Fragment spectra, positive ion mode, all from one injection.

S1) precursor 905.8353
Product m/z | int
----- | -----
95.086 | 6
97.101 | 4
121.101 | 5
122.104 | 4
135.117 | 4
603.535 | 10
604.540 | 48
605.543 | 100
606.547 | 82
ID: Composition C57H110NO6+; not identified further. Likely class: Glycerolipids. The selected precursor is its M+1 isotope peak. Estimated probability 0.96. It comes off at 12.8 min. Energy setting: 35.

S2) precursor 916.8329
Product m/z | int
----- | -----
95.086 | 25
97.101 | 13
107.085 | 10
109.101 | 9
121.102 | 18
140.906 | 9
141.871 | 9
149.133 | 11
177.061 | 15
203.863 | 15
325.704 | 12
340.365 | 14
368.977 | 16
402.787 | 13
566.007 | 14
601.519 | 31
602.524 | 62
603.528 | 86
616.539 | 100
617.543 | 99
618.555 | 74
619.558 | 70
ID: Composition C58H110NO6+; not identified further. It comes off at 12.7 min. Energy setting: 35.

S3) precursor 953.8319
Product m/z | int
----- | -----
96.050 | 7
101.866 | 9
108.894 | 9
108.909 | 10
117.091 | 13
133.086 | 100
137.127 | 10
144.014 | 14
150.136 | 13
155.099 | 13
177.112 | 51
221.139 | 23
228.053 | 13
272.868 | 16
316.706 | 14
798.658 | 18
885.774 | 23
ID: By mass alone: 117.091 C6H13O2+. Formula: undetermined. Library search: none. It comes off at 12.9 min. Energy setting: 35.

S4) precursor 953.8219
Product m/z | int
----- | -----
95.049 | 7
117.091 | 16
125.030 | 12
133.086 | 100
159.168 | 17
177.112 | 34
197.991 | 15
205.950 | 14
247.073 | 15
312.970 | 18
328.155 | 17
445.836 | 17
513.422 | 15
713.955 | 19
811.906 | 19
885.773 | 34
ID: By mass alone: 117.091 C6H13O2+, 95.049 C6H7O+. Formula: undetermined. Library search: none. It comes off at 12.9 min. Energy setting: 35.

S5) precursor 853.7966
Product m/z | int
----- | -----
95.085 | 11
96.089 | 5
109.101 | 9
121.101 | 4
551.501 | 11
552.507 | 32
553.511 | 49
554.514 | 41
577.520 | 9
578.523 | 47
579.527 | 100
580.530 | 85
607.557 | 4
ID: Composition C52H105N2O6+; not identified further. This ion alone may not settle the call. It comes off at 12.9 min. Energy setting: 35.

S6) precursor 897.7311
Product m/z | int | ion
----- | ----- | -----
203.068 | 6 | C7H16KO4+
266.120 | 5 | 
288.737 | 4 | 
330.191 | 4 | 
449.161 | 5 | 
451.356 | 13 | 
469.367 | 100 | 
600.508 | 11 | 
615.499 | 6 | C39H67O5+
679.435 | 5 | 
ID: Best ion formula, uncertain: C55H102KO6+. It comes off at 12.8 min. Energy setting: 35.

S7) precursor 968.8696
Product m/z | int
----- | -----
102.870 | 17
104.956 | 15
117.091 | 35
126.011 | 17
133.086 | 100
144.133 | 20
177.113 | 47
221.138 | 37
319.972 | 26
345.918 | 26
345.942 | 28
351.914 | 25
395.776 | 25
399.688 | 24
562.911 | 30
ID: Composition C62H114NO6+; not identified further. This scan alone may not settle the call. It comes off at 12.6 min. Energy setting: 35.

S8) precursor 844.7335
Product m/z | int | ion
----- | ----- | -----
89.060 | 100 | 
90.063 | 5 | 
93.070 | 5 | C7H9+
95.062 | 5 | 
95.086 | 7 | C7H11+
99.067 | 4 | 
109.101 | 7 | C8H13+
114.948 | 7 | 
117.091 | 17 | C6H13O2+
126.038 | 7 | 
131.145 | 6 | 
133.086 | 72 | 
134.089 | 11 | 
173.206 | 6 | 
177.112 | 41 | 
199.125 | 14 | 
221.138 | 15 | 
228.003 | 8 | 
313.310 | 10 | C20H41O2+
320.219 | 10 | C17H31NNaO3+
437.948 | 9 | 
547.473 | 36 | C35H63O4+
573.486 | 16 | C35H66NaO4+
601.521 | 10 | 
844.736 | 88 | C51H99NNaO6+ (precursor)
ID: Best ion formula, uncertain: C51H99NNaO6+. This ion alone may not settle the call. Estimated probability 0.78. The spectrum may be mixed. It comes off at 12.7 min. Energy setting: 35.

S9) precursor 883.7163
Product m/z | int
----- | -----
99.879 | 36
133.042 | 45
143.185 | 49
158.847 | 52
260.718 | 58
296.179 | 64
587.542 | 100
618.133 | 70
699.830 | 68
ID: Best ion formula, uncertain: C54H100KO6+. This ion alone may not settle the call. Much of the strong signal is not assigned to this ion. It comes off at 12.7 min. Energy setting: 35.

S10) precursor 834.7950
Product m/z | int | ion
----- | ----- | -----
89.060 | 91 | 
95.086 | 27 | C7H11+
97.101 | 16 | C7H13+
108.884 | 9 | 
109.101 | 9 | C8H13+
117.091 | 18 | C6H13O2+
131.070 | 10 | C6H11O3+
133.086 | 100 | 
164.890 | 10 | 
177.112 | 33 | 
179.141 | 9 | 
221.139 | 12 | 
283.035 | 11 | 
283.176 | 13 | 
313.311 | 13 | C20H41O2+
327.088 | 11 | 
534.493 | 15 | 
535.472 | 60 | C34H63O4+
547.065 | 13 | 
549.490 | 80 | C35H65O4+
561.487 | 44 | 
563.504 | 34 | C36H67O4+
575.500 | 16 | 
589.523 | 42 | 
635.389 | 20 | 
639.119 | 13 | 
786.106 | 13 | 
817.604 | 35 | 
ID: Best ion formula, uncertain: C53H104NO5+. It comes off at 12.7 min. Energy setting: 35.

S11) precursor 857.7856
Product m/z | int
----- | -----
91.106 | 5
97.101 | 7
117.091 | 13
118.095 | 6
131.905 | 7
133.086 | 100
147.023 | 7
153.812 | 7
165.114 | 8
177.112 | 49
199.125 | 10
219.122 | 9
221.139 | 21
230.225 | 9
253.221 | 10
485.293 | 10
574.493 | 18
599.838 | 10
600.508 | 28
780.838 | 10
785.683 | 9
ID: By mass alone: 117.091 C6H13O2+, 97.101 C7H13+. Formula: undetermined. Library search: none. It comes off at 12.6 min. Energy setting: 35.

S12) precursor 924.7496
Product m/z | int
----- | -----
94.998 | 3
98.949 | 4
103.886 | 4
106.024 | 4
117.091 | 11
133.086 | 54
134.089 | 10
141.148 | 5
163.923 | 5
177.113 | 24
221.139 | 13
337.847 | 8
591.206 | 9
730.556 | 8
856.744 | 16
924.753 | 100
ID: By mass alone: 117.091 C6H13O2+. Formula: undetermined. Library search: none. The spectrum may be mixed. It comes off at 12.8 min. Energy setting: 35.

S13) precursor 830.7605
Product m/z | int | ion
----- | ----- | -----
95.085 | 8 | C7H11+
109.101 | 4 | C8H13+
240.269 | 6 | C16H34N+
547.473 | 34 | C35H63O4+
573.489 | 100 | C37H65O4+
ID: Best ion formula, uncertain: C53H100NO5+. It comes off at 12.6 min. Energy setting: 35.

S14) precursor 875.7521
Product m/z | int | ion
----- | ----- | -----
95.086 | 17 | C7H11+
97.101 | 5 | C7H13+
109.101 | 12 | C8H13+
121.101 | 9 | C9H13+
123.117 | 6 | C9H15+
135.117 | 8 | C10H15+
165.092 | 49 | C10H13O2+
245.227 | 4 | C18H29+
263.238 | 5 | C18H31O+
313.275 | 4 | 
339.291 | 5 | C21H39O3+
429.375 | 20 | C29H49O2+
574.493 | 5 | 
575.506 | 44 | C37H67O4+
576.509 | 100 | 
577.521 | 37 | C37H69O4+
578.524 | 79 | 
580.541 | 4 | 
601.521 | 28 | C39H69O4+
602.525 | 61 | C39H70O4+•
603.537 | 11 | C39H71O4+
604.540 | 25 | C39H72O4+•
ID: Best ion formula, uncertain: C58H99O5+. This ion alone may not settle the call. Estimated probability 0.67. The spectrum may be mixed. It comes off at 12.6 min. Energy setting: 35.

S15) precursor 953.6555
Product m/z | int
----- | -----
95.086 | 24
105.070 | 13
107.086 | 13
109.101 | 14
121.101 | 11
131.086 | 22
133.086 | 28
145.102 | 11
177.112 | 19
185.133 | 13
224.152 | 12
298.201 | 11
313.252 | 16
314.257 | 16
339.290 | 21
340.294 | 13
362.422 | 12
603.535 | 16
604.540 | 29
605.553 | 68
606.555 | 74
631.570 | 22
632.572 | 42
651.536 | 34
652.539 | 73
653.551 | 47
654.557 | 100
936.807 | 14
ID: By mass alone: 145.102 C11H13+, 131.086 C10H11+, 121.101 C9H13+, 109.101 C8H13+, 107.086 C8H11+, 105.070 C8H9+, 95.086 C7H11+. Formula: undetermined. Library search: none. The spectrum may be mixed. It comes off at 12.8 min. Energy setting: 35.

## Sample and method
MS platform: Obitrap ID-X Tribrid
Run type: pooled QC
Method: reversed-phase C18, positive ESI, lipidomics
Sample metadata: material: Bone
Dataset: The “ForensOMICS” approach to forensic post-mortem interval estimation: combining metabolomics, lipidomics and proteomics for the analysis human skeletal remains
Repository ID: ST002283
